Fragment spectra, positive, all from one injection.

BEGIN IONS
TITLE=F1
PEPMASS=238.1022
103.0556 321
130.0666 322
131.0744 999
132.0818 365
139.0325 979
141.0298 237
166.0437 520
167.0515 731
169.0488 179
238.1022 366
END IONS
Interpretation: Formula candidates: C11H16N3OS+ 0.85. If right, neutral C11H15N3OS, [M+H]+. Assuming C11H16N3OS+: assigned ions: 166.0437 C7H8N3S+, 139.0325 C6H7N2S+, 132.0818 C9H10N+, 130.0666 C9H8N+, 103.0556 C8H7+. Observed at 194 s.

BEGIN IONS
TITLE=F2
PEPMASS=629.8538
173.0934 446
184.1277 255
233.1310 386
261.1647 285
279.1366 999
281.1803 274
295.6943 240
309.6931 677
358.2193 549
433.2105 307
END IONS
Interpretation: No annotation. Observed at 198 s.

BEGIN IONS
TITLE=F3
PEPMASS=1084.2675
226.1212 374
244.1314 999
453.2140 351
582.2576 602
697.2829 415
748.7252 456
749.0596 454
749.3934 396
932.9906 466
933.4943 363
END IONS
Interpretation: Unknown. Observed at 208 s.

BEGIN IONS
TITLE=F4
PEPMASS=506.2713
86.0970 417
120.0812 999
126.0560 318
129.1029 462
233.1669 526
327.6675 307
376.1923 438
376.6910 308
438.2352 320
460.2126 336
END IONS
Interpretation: By mass alone: 126.0560 C6H8NO2+, 120.0812 C8H10N+, 86.0970 C5H12N+. Observed at 209 s.

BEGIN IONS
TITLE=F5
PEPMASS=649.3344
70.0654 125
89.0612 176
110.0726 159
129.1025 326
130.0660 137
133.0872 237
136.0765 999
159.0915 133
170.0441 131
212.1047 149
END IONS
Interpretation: Ion formula probably C29H45N8O9+. This spectrum alone may not be enough to confirm it. Observed at 218 s.
Fragment ions: m/z 70.0654 C4H8N+ | m/z 110.0726 C5H8N3+ | m/z 129.1025 C6H13N2O+ | m/z 130.0660 C9H8N+ | m/z 133.0872 C6H13O3+ | m/z 136.0765 C8H10NO+ | m/z 159.0915 C10H11N2+ | m/z 170.0441 C5H6N4O3+• | m/z 212.1047 C9H14N3O3+

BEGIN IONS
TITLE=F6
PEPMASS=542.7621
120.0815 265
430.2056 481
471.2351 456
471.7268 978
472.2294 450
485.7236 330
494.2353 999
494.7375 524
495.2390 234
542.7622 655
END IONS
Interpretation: By mass alone: 120.0815 C8H10N+. Observed at 229 s.

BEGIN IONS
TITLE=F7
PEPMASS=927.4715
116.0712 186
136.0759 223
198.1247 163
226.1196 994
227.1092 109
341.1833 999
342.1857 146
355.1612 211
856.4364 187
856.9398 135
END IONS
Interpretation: By mass alone: 116.0712 C5H10NO2+. Observed at 232 s.

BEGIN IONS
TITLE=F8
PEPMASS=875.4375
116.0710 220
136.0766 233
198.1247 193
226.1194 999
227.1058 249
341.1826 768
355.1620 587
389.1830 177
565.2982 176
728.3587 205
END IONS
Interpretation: By mass alone: 136.0766 C8H10NO+, 116.0710 C5H10NO2+. Observed at 236 s.

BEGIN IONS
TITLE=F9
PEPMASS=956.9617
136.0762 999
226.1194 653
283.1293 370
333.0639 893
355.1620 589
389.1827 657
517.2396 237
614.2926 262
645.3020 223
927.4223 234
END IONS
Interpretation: No annotation. Observed at 240 s.

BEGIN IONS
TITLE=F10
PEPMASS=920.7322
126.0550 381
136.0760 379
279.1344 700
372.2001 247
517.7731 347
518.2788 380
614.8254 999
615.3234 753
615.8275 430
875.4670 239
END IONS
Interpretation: Unknown. Observed at 247 s.

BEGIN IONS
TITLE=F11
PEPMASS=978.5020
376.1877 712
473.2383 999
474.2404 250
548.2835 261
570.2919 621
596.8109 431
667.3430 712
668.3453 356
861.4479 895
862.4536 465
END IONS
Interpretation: No confident match or formula. Observed at 253 s.

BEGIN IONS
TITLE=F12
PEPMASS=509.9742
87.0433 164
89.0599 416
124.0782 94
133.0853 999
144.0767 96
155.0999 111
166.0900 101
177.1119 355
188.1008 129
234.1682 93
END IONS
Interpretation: By mass alone: 144.0767 C5H10N3O2+, 89.0599 C4H9O2+. Observed at 267 s.

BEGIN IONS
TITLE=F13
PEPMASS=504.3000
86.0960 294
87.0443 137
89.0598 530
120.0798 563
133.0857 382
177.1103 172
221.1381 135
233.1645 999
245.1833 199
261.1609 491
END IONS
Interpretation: By mass alone: 89.0598 C4H9O2+, 87.0443 C4H7O2+, 86.0960 C5H12N+. Observed at 268 s.

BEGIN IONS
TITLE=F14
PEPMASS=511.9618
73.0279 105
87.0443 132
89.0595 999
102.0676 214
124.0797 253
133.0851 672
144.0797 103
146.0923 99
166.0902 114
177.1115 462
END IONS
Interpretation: By mass alone: 146.0923 C5H12N3O2+, 89.0595 C4H9O2+, 87.0443 C4H7O2+, 73.0279 C3H5O2+. Observed at 268 s.

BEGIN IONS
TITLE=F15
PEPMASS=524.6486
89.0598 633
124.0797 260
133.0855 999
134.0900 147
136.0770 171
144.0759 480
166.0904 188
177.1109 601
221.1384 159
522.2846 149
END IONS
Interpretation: By mass alone: 136.0770 C8H10NO+, 89.0598 C4H9O2+. Observed at 269 s.

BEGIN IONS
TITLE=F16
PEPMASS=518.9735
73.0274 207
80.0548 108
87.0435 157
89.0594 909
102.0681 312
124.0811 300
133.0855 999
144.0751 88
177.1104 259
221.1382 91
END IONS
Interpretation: By mass alone: 89.0594 C4H9O2+, 87.0435 C4H7O2+. Observed at 270 s.

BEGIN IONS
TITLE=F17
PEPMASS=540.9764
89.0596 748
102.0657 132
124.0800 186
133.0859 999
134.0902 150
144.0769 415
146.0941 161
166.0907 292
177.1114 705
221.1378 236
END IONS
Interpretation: By mass alone: 144.0769 C5H10N3O2+, 102.0657 C3H8N3O+, 89.0596 C4H9O2+. Observed at 270 s.

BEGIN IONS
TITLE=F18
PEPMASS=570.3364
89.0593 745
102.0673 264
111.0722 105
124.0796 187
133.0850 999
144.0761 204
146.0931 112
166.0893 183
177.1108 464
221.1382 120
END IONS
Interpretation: By mass alone: 89.0593 C4H9O2+. Observed at 274 s.

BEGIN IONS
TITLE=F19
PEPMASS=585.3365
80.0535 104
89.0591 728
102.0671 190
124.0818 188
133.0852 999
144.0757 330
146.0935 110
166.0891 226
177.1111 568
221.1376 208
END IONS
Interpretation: By mass alone: 89.0591 C4H9O2+. Observed at 275 s.

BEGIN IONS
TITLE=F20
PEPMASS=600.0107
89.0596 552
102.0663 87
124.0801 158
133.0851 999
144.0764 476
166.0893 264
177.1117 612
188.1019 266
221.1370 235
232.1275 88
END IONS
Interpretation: By mass alone: 144.0764 C5H10N3O2+, 89.0596 C4H9O2+. Observed at 276 s.

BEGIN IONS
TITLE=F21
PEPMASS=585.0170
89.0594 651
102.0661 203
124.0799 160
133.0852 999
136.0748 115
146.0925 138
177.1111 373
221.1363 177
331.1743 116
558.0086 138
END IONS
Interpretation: Mass differences fit HCN to 558.0086. By mass alone: 146.0925 C5H12N3O2+, 102.0661 C3H8N3O+, 89.0594 C4H9O2+. Observed at 276 s.

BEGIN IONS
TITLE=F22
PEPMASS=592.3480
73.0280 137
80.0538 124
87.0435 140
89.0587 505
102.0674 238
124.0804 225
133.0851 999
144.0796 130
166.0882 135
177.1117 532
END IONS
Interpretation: By mass alone: 87.0435 C4H7O2+, 73.0280 C3H5O2+. Observed at 276 s.

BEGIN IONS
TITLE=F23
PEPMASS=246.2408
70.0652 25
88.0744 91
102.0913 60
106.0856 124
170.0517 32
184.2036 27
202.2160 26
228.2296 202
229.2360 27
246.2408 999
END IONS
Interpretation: Mass differences fit H2O to 228.2296. By mass alone: 106.0856 C4H12NO2+. Observed at 277 s.

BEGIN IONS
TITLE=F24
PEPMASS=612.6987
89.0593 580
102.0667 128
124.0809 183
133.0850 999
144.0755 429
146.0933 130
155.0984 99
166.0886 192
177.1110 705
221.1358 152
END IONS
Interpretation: By mass alone: 89.0593 C4H9O2+. Observed at 277 s.

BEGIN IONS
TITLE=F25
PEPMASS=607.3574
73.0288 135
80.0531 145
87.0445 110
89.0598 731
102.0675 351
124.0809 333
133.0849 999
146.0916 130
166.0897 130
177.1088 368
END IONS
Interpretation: By mass alone: 89.0598 C4H9O2+, 87.0445 C4H7O2+, 73.0288 C3H5O2+. Observed at 278 s.

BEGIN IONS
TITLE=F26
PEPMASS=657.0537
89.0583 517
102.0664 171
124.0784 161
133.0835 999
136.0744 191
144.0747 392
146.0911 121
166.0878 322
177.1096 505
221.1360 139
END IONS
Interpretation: By mass alone: 166.0878 C9H12NO2+. Observed at 280 s.

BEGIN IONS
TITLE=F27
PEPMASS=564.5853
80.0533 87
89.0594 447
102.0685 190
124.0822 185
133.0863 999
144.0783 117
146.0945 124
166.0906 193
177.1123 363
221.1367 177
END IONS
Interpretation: By mass alone: 89.0594 C4H9O2+. Observed at 287 s.

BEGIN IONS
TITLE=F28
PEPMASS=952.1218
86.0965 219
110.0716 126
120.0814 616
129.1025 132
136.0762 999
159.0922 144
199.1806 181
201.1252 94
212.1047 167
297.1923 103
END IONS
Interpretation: By mass alone: 159.0922 C10H11N2+, 120.0814 C8H10N+, 86.0965 C5H12N+. Observed at 296 s.

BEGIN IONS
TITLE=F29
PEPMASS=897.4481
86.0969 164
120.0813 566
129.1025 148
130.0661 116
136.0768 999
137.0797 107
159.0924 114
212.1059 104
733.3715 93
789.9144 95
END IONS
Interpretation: By mass alone: 159.0924 C10H11N2+, 136.0768 C8H10NO+, 130.0661 C9H8N+, 120.0813 C8H10N+, 86.0969 C5H12N+. Observed at 299 s.

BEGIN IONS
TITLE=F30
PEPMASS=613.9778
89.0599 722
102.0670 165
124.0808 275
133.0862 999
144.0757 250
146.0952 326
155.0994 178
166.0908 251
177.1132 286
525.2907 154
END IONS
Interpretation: By mass alone: 89.0599 C4H9O2+. Observed at 300 s.

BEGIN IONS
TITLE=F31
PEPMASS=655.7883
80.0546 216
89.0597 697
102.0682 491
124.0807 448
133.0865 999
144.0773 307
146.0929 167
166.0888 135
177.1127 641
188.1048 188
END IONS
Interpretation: By mass alone: 89.0597 C4H9O2+. Observed at 303 s.

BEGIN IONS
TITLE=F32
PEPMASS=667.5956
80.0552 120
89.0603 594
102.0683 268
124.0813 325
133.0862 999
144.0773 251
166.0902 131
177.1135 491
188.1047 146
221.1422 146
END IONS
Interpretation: By mass alone: 89.0603 C4H9O2+. Observed at 304 s.

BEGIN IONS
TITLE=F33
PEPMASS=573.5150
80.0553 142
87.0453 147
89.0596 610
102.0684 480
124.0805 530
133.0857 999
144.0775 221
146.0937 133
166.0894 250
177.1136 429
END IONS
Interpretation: By mass alone: 89.0596 C4H9O2+, 87.0453 C4H7O2+. Observed at 306 s.

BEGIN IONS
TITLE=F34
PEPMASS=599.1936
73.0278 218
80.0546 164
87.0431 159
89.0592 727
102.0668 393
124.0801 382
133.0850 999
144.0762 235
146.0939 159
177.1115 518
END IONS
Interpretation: By mass alone: 144.0762 C5H10N3O2+, 89.0592 C4H9O2+, 73.0278 C3H5O2+. Observed at 307 s.

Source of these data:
Organism: Homo sapiens
Mass spectrometer: maXis
Preparation in this study: Saliva extracted with standard methanol extraction; C18 reversed-phase UHPLC, Bruker maXis Impact, positive mode LC-MS/MS, 12 min gradient.
Study design: Saliva from ten healthy volunteers was collected at nine time points over a day, with some time points taken before and after tooth brushing. The study profiles saliva metabolite variation over time and with brushing.
Time: time point 6
Method: Vials
Extract: methanol
Material: saliva
Title: SEED - Saliva Metabolomics
